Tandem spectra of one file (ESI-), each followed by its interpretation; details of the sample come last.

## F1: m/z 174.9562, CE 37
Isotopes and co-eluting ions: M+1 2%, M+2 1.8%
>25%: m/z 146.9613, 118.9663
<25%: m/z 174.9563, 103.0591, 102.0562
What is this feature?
Reads as inorganic or metal-containing ion. Retention 26.3 min.

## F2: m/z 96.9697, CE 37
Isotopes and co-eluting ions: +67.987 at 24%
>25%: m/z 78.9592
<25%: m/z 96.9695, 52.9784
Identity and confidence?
Best ion formula, uncertain: CH2ClO3-. This scan alone may not settle the call. Retention 26.3 min.
Assigned peaks: 78.9592 = CClO2- | 96.9695 = CH2ClO3- precursor

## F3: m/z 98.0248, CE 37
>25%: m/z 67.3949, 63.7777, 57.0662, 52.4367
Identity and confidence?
The ion is C4H4NO2-. This scan alone may not settle the call. Some main peaks are unassigned, so the spectrum may be mixed. Retention 26.3 min.

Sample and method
Organism or sample type: Mus musculus
Acquired on: Thermo Q Exactive Plus Orbitrap
Sample: genotype: wild type; time: 60 min after glutamine; treatment: 5 mM glutamine resupply after glutamine-free medium; material: primary hepatocytes; chromatography: Other; HILICpak VT50 2D column (150 mm x 2.0 mm, 5 µm particle size, Shodex, Japan)
Dataset: GLS2KO vs WT mouse hepatocytes
Repository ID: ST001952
